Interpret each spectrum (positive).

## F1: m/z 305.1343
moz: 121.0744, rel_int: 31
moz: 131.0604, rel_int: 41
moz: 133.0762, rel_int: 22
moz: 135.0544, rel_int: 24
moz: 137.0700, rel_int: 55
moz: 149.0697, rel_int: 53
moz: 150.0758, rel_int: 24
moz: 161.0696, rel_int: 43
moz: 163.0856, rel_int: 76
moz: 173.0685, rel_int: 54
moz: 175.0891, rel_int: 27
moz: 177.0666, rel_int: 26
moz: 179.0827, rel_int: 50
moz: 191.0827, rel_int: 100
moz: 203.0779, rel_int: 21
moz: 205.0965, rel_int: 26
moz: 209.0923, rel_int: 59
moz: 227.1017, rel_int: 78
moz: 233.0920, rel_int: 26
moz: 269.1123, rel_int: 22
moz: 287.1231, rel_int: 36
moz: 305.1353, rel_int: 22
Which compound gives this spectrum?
Likely Deoxyfructosazine, OCC(O)C(O)Cc1cnc(C(O)C(O)C(O)CO)cn1 or a close isomer (C12H20N2O7, [M+H]+). Likely class: Diazines. tR 22 s.
Structure candidates for C12H20N2O7 [M+H]+, most likely first: 18% Deoxyfructosazine, OCC(O)C(O)Cc1cnc(C(O)C(O)C(O)CO)cn1; 12% OCC(O)C(O)Cc1cncc(C(O)C(O)C(O)CO)n1; 70% other
Peaks: m/z 131.0604 C8H7N2+; m/z 133.0762 C8H9N2+; m/z 135.0544 C7H7N2O+; m/z 137.0700 C7H9N2O+; m/z 149.0697 C8H9N2O+; m/z 161.0696 C9H9N2O+; m/z 163.0856 C9H11N2O+; m/z 177.0666 C9H9N2O2+; m/z 179.0827 C9H11N2O2+; m/z 191.0827 C10H11N2O2+; m/z 205.0965 C11H13N2O2+; m/z 209.0923 C10H13N2O3+ (loss of C2H8O4); m/z 227.1017 C10H15N2O4+ (loss of C2H6O3); m/z 233.0920 C12H13N2O3+ (loss of H8O4); m/z 269.1123 C12H17N2O5+ (loss of 2 H2O); m/z 287.1231 C12H19N2O6+ (loss of H2O); m/z 305.1353 C12H21N2O7+ precursor

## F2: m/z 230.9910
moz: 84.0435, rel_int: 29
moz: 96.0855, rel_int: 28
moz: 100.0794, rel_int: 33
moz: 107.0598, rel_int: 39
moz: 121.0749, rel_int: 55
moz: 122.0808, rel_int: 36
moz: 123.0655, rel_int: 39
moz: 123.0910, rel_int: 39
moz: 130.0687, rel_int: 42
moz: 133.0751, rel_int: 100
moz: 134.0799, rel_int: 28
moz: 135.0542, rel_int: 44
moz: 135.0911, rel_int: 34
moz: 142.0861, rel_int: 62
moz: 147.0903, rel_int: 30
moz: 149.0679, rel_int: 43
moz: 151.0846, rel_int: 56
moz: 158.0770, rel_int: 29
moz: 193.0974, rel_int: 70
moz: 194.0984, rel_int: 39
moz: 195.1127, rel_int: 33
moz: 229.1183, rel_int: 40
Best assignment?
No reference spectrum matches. Formula: undetermined. tR 23 s.

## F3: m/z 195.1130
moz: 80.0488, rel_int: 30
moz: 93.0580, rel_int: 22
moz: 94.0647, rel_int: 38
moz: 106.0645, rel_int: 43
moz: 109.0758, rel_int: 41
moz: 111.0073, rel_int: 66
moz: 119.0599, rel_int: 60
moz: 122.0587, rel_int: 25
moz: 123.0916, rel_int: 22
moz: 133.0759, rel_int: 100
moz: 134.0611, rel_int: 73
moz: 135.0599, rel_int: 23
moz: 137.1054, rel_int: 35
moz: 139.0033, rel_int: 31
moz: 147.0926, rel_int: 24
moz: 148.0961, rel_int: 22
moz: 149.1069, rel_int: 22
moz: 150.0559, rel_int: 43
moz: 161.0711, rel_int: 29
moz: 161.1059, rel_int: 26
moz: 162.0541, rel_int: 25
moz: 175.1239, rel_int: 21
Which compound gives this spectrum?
Best ion formula, uncertain: C10H15N2O2+. tR 24 s.
Peaks: m/z 80.0488 C5H6N+; m/z 93.0580 C6H7N+•; m/z 94.0647 C6H8N+; m/z 106.0645 C7H8N+ (loss of C3H7NO2); m/z 109.0758 C6H9N2+ (loss of C4H6O2); m/z 119.0599 C7H7N2+ (loss of C3H8O2); m/z 122.0587 C7H8NO+ (loss of C3H7NO); m/z 123.0916 C7H11N2+ (loss of C3H4O2); m/z 133.0759 C8H9N2+ (loss of C2H6O2); m/z 134.0611 C8H8NO+ (loss of C2H7NO); m/z 149.1069 C9H13N2+ (loss of CH2O2); m/z 150.0559 C8H8NO2+ (loss of C2H7N); m/z 161.0711 C9H9N2O+ (loss of CH6O)

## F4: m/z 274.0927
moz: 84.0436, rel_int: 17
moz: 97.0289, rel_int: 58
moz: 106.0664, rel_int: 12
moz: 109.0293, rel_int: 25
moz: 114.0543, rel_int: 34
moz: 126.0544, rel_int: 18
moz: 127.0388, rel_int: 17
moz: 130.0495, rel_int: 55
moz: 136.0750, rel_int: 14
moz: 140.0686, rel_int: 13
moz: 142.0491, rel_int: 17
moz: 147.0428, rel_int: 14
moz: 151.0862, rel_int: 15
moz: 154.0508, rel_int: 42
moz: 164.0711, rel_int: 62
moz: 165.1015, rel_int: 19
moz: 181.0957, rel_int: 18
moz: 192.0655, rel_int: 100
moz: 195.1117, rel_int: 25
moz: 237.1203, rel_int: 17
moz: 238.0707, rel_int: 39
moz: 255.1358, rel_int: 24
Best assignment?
Likely formula C11H15NO7 ([M+H]+, ion C11H16NO7+). Likely class: Carboxylic acids and derivatives. tR 25 s.
Structure candidates for C11H17NO8 [M+H-H2O]+, most likely first: 8% O=C(O)C1CCC(=O)N1CC1(O)OCC(O)C(O)C1O; 7% N-Fructosyl pyroglutamate, O=C(O)C1CCC(=O)N1CC1(O)OC(CO)C(O)C1O; 85% other
Peaks: m/z 84.0436 C4H6NO+; m/z 97.0289 C5H5O2+; m/z 109.0293 C6H5O2+; m/z 114.0543 C5H8NO2+; m/z 126.0544 C6H8NO2+; m/z 127.0388 C6H7O3+; m/z 130.0495 C5H8NO3+; m/z 136.0750 C8H10NO+; m/z 142.0491 C6H8NO3+; m/z 147.0428 C9H7O2+; m/z 154.0508 C7H8NO3+; m/z 164.0711 C9H10NO2+; m/z 192.0655 C10H10NO3+ (loss of CH6O4); m/z 238.0707 C11H12NO5+ (loss of 2 H2O)

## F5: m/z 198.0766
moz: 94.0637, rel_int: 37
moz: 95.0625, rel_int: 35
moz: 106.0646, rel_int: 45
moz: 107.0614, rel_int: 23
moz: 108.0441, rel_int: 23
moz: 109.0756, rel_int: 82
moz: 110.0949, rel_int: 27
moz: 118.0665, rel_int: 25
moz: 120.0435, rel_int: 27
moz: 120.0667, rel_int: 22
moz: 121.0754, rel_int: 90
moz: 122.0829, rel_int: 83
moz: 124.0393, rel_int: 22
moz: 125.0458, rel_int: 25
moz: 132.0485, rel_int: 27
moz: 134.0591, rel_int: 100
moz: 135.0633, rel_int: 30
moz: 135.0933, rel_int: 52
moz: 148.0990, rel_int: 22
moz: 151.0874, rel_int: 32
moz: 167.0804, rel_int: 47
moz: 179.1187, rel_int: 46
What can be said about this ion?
Best ion formula, uncertain: C9H12NO4+. This scan alone may not settle the call. Much of the strong signal is not assigned to this ion. tR 26 s.

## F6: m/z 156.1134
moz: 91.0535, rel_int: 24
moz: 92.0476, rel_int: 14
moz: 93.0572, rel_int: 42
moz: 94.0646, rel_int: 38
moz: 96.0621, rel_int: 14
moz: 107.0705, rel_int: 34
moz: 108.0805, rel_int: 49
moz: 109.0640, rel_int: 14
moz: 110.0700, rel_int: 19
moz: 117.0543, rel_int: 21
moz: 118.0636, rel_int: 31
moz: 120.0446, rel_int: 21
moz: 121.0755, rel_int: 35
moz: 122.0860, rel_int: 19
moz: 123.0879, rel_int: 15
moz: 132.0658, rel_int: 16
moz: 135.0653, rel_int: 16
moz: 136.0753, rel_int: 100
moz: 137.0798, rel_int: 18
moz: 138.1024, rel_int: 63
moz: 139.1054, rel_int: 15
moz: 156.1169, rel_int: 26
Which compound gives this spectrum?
Best ion formula, uncertain: C7H14N3O+. This scan alone may not settle the call. Much of the strong signal is not assigned to this ion. tR 33 s.

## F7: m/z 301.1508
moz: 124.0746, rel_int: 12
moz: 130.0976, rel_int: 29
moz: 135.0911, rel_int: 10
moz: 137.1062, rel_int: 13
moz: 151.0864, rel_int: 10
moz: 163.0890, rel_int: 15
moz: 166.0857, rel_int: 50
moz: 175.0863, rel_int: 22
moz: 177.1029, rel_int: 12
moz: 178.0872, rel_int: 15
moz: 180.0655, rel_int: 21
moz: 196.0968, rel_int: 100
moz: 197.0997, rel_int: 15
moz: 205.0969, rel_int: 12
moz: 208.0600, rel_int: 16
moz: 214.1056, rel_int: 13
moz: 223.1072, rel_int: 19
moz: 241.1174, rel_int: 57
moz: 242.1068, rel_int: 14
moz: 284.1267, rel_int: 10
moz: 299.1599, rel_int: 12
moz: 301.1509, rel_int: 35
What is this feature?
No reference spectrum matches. Tentative formulas, best first: C12H21N4O5+ (score 0.87, explains 88%). The first would be C12H20N4O5 as [M+H]+. Under C12H21N4O5+: fragment formulas: 241.1174 C11H17N2O4+, 223.1072 C11H15N2O3+, 208.0600 C10H10NO4+, 205.0969 C11H13N2O2+, 196.0968 C10H14NO3+, 180.0655 C9H10NO3+, 178.0872 C10H12NO2+, 177.1029 C10H13N2O+, 175.0863 C10H11N2O+, 166.0857 C9H12NO2+, 151.0864 C8H11N2O+, 137.1062 C8H13N2+, 135.0911 C8H11N2+, 130.0976 C5H12N3O+, 124.0746 C7H10NO+. tR 33 s.

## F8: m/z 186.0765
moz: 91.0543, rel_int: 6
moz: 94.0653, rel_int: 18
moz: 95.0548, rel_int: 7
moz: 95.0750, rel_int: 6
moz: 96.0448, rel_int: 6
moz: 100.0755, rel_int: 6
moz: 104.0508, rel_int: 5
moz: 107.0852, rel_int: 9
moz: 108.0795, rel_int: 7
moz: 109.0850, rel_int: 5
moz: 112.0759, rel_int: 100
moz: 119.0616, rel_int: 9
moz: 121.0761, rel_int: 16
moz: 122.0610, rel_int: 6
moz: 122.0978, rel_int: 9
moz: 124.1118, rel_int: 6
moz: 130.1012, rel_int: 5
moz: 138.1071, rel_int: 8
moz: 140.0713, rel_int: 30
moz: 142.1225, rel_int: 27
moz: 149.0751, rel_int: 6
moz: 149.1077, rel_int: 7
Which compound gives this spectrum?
Likely formula C8H11NO4 ([M+H]+, ion C8H12NO4+). tR 34 s.
Peaks: m/z 91.0543 C7H7+ (loss of CH5NO4); m/z 94.0653 C6H8N+ (loss of C2H4O4); m/z 96.0448 C5H6NO+ (loss of C3H6O3); m/z 100.0755 C5H10NO+ (loss of C3H2O3); m/z 108.0795 C7H10N+ (loss of CH2O4); m/z 112.0759 C6H10NO+ (loss of C2H2O3); m/z 122.0610 C7H8NO+ (loss of CH2O2 + H2O); m/z 140.0713 C7H10NO2+ (loss of CH2O2)

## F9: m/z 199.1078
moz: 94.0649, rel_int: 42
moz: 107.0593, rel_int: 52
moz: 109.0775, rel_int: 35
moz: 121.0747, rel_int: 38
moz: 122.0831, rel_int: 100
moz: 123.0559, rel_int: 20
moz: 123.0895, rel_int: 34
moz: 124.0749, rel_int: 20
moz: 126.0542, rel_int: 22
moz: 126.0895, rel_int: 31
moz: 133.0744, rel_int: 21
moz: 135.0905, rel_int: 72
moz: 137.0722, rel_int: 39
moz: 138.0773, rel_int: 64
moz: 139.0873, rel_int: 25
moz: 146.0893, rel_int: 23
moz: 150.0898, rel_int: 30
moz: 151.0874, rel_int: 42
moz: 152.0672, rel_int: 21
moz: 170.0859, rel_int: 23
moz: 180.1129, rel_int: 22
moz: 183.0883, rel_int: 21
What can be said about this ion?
Likely formula C9H14N2O3 ([M+H]+, ion C9H15N2O3+). This scan alone may not settle the call. tR 36 s.
Peaks: m/z 94.0649 C6H8N+; m/z 107.0593 C6H7N2+ (loss of C3H8O3); m/z 122.0831 C7H10N2+•; m/z 123.0559 C6H7N2O+ (loss of C3H8O2); m/z 124.0749 C7H10NO+ (loss of C2H5NO2); m/z 126.0542 C6H8NO2+ (loss of C3H7NO); m/z 135.0905 C8H11N2+ (loss of CH2O2 + H2O); m/z 139.0873 C7H11N2O+ (loss of C2H4O2); m/z 151.0874 C8H11N2O+ (loss of CH4O2); m/z 183.0883 C9H13NO3+•

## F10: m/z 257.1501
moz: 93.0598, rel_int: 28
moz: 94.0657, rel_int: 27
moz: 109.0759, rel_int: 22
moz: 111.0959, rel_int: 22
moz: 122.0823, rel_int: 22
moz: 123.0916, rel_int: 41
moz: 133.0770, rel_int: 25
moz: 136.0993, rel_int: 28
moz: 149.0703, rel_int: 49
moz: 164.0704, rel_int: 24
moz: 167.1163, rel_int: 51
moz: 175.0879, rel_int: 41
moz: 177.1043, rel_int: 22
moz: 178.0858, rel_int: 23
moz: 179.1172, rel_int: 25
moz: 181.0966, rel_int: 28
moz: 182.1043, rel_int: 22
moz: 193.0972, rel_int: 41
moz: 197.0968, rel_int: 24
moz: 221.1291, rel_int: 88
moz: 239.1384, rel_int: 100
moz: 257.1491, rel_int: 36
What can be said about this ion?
Best ion formula, uncertain: C12H21N2O4+. tR 36 s.
Peaks: m/z 94.0657 C6H8N+; m/z 109.0759 C6H9N2+; m/z 122.0823 C4H12NO3+; m/z 123.0916 C7H11N2+; m/z 133.0770 C8H9N2+; m/z 136.0993 C8H12N2+•; m/z 164.0704 C9H10NO2+ (loss of C3H11NO2); m/z 178.0858 C10H12NO2+ (loss of C2H9NO2); m/z 179.1172 C10H15N2O+ (loss of C2H6O3); m/z 181.0966 C9H13N2O2+ (loss of C3H8O2); m/z 182.1043 C9H14N2O2+•; m/z 193.0972 C10H13N2O2+ (loss of C2H8O2); m/z 221.1291 C12H17N2O2+ (loss of 2 H2O); m/z 239.1384 C12H19N2O3+ (loss of H2O); m/z 257.1491 C12H21N2O4+ precursor

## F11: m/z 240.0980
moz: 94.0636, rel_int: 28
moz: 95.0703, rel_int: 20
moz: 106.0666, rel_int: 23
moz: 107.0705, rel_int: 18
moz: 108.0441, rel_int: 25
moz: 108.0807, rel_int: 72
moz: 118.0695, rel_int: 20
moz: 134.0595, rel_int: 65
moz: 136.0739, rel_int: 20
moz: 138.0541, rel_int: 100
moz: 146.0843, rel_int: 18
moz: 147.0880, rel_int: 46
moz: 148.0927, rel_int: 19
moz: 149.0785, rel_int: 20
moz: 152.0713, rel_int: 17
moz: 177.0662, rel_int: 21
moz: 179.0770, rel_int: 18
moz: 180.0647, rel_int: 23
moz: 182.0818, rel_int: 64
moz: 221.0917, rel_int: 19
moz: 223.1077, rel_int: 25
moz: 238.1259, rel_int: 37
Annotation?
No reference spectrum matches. Tentative formulas, best first: C10H14N3O4+ (score 0.51, explains 62%). The first would be C10H13N3O4 as [M+H]+. Under C10H14N3O4+: fragments: 182.0818 C9H12NO3+, 180.0647 C9H10NO3+, 177.0662 C9H9N2O2+, 152.0713 C8H10NO2+, 138.0541 C7H8NO2+, 134.0595 C8H8NO+, 108.0807 C7H10N+, 108.0441 C6H6NO+, 107.0705 C4H11O3+. tR 37 s.

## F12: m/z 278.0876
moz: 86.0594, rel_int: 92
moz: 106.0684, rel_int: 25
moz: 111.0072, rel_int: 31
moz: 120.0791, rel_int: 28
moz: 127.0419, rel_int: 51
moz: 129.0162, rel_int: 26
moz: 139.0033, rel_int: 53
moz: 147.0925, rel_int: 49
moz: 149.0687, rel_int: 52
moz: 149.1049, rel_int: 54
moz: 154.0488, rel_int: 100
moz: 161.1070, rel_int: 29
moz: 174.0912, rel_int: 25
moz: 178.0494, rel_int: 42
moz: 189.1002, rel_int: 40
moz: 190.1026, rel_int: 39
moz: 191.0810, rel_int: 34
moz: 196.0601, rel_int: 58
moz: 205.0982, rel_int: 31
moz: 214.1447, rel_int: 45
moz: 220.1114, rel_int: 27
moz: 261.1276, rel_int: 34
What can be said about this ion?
Best ion formula, uncertain: C10H16NO8+. This scan alone may not settle the call. tR 38 s.

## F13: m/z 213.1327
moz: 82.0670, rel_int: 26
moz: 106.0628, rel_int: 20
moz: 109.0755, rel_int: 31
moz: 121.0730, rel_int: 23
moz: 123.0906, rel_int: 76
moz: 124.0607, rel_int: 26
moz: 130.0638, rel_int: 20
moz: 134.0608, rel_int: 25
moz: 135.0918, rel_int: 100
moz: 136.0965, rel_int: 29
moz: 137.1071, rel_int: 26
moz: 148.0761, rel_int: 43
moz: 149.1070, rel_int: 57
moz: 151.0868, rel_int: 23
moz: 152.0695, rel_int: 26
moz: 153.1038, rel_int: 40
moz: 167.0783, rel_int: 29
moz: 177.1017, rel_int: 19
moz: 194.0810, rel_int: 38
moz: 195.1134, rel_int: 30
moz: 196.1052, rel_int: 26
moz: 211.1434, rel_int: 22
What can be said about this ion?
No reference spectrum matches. Formula: undetermined. Precursor loses NH3 to 196.1052. Low-mass fragments fit 137.1071 C8H13N2+, 109.0755 C6H9N2+. tR 41 s.

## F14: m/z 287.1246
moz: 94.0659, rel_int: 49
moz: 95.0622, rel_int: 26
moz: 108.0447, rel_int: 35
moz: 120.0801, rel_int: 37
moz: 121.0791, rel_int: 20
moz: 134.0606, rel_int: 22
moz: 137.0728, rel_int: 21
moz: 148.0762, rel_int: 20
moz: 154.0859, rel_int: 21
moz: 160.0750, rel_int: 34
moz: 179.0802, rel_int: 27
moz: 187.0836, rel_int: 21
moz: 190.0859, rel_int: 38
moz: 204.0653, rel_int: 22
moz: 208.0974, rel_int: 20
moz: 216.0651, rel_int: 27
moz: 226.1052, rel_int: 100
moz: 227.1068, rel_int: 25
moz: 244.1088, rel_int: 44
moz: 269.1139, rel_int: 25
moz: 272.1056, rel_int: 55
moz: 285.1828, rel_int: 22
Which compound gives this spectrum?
Likely formula C12H18N2O6 ([M+H]+, ion C12H19N2O6+). This scan alone may not settle the call. tR 42 s.
Peaks: m/z 94.0659 C6H8N+; m/z 108.0447 C6H6NO+; m/z 120.0801 C8H10N+; m/z 134.0606 C8H8NO+; m/z 148.0762 C9H10NO+; m/z 154.0859 C8H12NO2+; m/z 160.0750 C10H10NO+; m/z 179.0802 C9H11N2O2+; m/z 190.0859 C11H12NO2+ (loss of CH7NO4); m/z 204.0653 C11H10NO3+ (loss of CH9NO3); m/z 208.0974 C11H14NO3+ (loss of CH5NO3); m/z 216.0651 C12H10NO3+ (loss of H9NO3); m/z 269.1139 C12H17N2O5+ (loss of H2O)

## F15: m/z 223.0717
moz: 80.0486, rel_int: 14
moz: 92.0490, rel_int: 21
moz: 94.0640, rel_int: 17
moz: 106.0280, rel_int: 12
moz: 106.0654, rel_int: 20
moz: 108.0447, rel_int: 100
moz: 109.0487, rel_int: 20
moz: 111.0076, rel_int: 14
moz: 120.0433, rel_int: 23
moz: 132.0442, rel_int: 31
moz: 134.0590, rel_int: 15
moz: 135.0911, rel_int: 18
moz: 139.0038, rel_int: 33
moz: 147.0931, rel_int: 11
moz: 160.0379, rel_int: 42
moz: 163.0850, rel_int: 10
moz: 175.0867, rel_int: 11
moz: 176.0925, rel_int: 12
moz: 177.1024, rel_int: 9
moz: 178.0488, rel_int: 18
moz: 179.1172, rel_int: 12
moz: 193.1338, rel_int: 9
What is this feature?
Likely formula C10H10N2O4 ([M+H]+, ion C10H11N2O4+). tR 42 s.
Peaks: m/z 80.0486 C5H6N+; m/z 92.0490 C6H6N+; m/z 94.0640 C6H8N+; m/z 106.0280 C6H4NO+; m/z 106.0654 C7H8N+; m/z 108.0447 C6H6NO+; m/z 111.0076 C5H3O3+; m/z 120.0433 C7H6NO+; m/z 132.0442 C8H6NO+ (loss of C2H5NO3); m/z 134.0590 C8H8NO+ (loss of C2H3NO3); m/z 135.0911 C8H11N2+ (loss of C2O4); m/z 178.0488 C9H8NO3+ (loss of CH3NO)

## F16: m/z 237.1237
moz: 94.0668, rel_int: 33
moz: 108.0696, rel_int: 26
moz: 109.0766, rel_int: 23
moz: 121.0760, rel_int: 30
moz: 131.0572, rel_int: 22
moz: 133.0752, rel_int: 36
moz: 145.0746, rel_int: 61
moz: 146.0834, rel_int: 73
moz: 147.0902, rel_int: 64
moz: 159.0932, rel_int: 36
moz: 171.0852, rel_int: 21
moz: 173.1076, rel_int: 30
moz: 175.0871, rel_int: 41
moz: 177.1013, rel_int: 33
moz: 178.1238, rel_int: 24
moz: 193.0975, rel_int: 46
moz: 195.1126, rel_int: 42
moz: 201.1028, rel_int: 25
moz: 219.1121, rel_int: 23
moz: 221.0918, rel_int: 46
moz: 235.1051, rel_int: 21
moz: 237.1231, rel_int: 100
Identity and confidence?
Likely formula C12H16N2O3 ([M+H]+, ion C12H17N2O3+). tR 43 s.
Peaks: m/z 109.0766 C6H9N2+; m/z 121.0760 C7H9N2+; m/z 133.0752 C8H9N2+; m/z 146.0834 C9H10N2+•; m/z 173.1076 C11H13N2+ (loss of CH2O2 + H2O); m/z 175.0871 C10H11N2O+ (loss of C2H6O2); m/z 177.1013 C10H13N2O+ (loss of C2H4O2); m/z 178.1238 C11H16NO+ (loss of CHNO2); m/z 193.0975 C10H13N2O2+ (loss of C2H4O); m/z 195.1126 C10H15N2O2+ (loss of C2H2O); m/z 201.1028 C12H13N2O+ (loss of 2 H2O); m/z 219.1121 C12H15N2O2+ (loss of H2O); m/z 221.0918 C11H13N2O3+ (loss of CH4); m/z 237.1231 C12H17N2O3+ precursor

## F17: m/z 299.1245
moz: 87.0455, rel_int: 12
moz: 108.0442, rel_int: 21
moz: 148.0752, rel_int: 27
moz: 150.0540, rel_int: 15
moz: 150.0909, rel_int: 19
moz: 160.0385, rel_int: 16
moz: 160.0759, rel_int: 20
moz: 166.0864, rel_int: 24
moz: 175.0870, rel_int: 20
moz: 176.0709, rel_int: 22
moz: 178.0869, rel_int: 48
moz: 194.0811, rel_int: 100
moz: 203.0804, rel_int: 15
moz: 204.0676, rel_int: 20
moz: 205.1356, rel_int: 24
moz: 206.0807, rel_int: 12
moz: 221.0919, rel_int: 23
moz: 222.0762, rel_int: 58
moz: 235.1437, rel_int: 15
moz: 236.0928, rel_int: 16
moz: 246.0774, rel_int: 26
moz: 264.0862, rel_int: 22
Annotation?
Best ion formula, uncertain: C13H19N2O6+. tR 45 s.
Peaks: m/z 108.0442 C6H6NO+; m/z 148.0752 C9H10NO+; m/z 150.0540 C8H8NO2+; m/z 150.0909 C9H12NO+; m/z 160.0385 C9H6NO2+; m/z 160.0759 C10H10NO+; m/z 166.0864 C9H12NO2+; m/z 175.0870 C10H11N2O+; m/z 176.0709 C10H10NO2+; m/z 178.0869 C10H12NO2+; m/z 194.0811 C10H12NO3+; m/z 203.0804 C11H11N2O2+ (loss of C2H8O4); m/z 206.0807 C11H12NO3+ (loss of C2H7NO3); m/z 221.0919 C11H13N2O3+ (loss of C2H6O3); m/z 222.0762 C11H12NO4+ (loss of C2H7NO2); m/z 236.0928 C12H14NO4+ (loss of CH5NO2); m/z 246.0774 C13H12NO4+ (loss of 2 H2O + NH3); m/z 264.0862 C13H14NO5+ (loss of H2O + NH3)

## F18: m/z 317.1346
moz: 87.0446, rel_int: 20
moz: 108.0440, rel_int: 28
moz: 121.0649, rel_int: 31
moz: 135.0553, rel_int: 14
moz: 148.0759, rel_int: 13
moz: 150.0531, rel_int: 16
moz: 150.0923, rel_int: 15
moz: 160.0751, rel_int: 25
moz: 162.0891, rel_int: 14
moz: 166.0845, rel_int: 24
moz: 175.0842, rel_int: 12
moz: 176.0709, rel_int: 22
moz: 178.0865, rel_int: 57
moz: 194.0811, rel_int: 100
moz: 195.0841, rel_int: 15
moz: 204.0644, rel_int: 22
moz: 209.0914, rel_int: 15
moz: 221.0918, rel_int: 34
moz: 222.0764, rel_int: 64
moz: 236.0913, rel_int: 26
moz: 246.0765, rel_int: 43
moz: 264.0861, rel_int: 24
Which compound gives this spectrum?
Best ion formula, uncertain: C13H21N2O7+. tR 46 s.
Peaks: m/z 87.0446 C4H7O2+; m/z 108.0440 C6H6NO+; m/z 121.0649 C8H9O+; m/z 135.0553 C7H7N2O+; m/z 148.0759 C9H10NO+; m/z 150.0923 C9H12NO+; m/z 160.0751 C10H10NO+; m/z 176.0709 C10H10NO2+; m/z 178.0865 C10H12NO2+; m/z 194.0811 C10H12NO3+; m/z 204.0644 C11H10NO3+; m/z 209.0914 C10H13N2O3+; m/z 221.0918 C11H13N2O3+ (loss of C2H8O4); m/z 222.0764 C11H12NO4+ (loss of C2H9NO3); m/z 236.0913 C12H14NO4+ (loss of CH7NO3); m/z 246.0765 C13H12NO4+ (loss of H9NO3); m/z 264.0861 C13H14NO5+ (loss of 2 H2O + NH3)

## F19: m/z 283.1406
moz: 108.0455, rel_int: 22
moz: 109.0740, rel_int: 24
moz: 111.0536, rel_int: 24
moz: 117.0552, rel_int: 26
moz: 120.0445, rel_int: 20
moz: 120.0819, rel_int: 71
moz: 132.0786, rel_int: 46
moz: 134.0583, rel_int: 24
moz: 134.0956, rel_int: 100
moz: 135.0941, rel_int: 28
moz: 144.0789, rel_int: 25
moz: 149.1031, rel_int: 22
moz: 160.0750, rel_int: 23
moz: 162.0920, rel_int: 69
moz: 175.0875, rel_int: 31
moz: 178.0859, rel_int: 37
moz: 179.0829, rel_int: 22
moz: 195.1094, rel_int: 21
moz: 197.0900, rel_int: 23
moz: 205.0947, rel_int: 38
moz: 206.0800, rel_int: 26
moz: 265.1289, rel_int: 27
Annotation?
Best ion formula, uncertain: C12H19N4O4+. This scan alone may not settle the call. tR 47 s.
Peaks: m/z 108.0455 C6H6NO+; m/z 117.0552 C5H9O3+; m/z 120.0445 C7H6NO+; m/z 134.0956 C9H12N+; m/z 149.1031 C4H13N4O2+; m/z 160.0750 C10H10NO+; m/z 162.0920 C10H12NO+; m/z 175.0875 C10H11N2O+; m/z 178.0859 C10H12NO2+; m/z 195.1094 C5H15N4O4+ (loss of C7H4); m/z 206.0800 C11H12NO3+ (loss of CH7N3O); m/z 265.1289 C12H17N4O3+ (loss of H2O)

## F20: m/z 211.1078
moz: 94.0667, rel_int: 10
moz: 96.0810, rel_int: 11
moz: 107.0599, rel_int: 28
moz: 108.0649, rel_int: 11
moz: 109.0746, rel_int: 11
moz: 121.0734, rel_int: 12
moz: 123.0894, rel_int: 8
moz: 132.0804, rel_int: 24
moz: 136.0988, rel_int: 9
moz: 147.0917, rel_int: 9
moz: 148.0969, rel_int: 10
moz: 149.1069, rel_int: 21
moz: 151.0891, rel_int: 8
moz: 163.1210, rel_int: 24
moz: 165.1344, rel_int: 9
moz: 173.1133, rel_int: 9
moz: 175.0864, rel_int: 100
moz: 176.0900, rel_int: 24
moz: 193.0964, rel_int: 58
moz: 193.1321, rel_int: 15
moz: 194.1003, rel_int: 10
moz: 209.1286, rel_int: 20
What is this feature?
Likely formula C10H14N2O3 ([M+H]+, ion C10H15N2O3+). tR 49 s.
Peaks: m/z 96.0810 C6H10N+; m/z 107.0599 C6H7N2+; m/z 132.0804 C9H10N+ (loss of CH5NO3); m/z 149.1069 C9H13N2+ (loss of CH2O3); m/z 175.0864 C10H11N2O+ (loss of 2 H2O); m/z 193.0964 C10H13N2O2+ (loss of H2O)

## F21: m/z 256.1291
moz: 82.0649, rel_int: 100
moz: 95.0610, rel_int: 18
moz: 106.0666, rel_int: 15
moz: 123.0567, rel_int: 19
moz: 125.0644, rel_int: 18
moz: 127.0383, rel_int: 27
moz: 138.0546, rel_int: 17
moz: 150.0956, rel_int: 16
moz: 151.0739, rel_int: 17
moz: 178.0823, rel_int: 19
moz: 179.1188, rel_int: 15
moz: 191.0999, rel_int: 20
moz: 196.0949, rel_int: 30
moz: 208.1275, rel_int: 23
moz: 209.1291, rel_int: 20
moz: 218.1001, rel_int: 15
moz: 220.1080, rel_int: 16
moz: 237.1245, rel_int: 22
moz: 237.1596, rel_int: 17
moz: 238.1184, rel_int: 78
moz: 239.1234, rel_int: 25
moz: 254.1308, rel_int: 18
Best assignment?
Likely formula C11H17N3O4 ([M+H]+, ion C11H18N3O4+). tR 52 s.

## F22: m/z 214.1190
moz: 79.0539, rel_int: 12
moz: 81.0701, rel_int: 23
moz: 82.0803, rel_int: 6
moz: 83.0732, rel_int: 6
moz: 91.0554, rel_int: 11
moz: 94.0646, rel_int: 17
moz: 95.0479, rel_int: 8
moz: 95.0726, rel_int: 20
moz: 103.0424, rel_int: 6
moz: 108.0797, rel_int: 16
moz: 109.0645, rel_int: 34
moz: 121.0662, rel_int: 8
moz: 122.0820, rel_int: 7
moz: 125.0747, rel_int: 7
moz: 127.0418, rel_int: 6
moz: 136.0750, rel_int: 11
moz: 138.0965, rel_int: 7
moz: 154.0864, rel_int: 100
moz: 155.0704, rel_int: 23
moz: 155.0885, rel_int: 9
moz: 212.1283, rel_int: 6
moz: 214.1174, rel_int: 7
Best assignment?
Best ion formula, uncertain: C9H16N3O3+. tR 55 s.
Peaks: m/z 79.0539 C6H7+; m/z 81.0701 C6H9+; m/z 91.0554 C7H7+; m/z 94.0646 C6H8N+; m/z 108.0797 C7H10N+; m/z 109.0645 C7H9O+; m/z 122.0820 C4H12NO3+ (loss of C5H4N2); m/z 136.0750 C8H10NO+ (loss of CH6N2O2); m/z 154.0864 C8H12NO2+ (loss of CH4N2O); m/z 155.0704 C8H11O3+ (loss of CH5N3); m/z 214.1174 C9H16N3O3+ precursor

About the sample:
Organism: Solanum tuberosum
Mass spectrometer: maXis Impact
Sample: material: potato tuber; method: C18 reversed-phase, positive polarity, maXis Impact; flesh color: White; strain: Atlantic; treatment: Chips
Data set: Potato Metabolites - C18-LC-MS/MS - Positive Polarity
Keywords: Potato metabolites
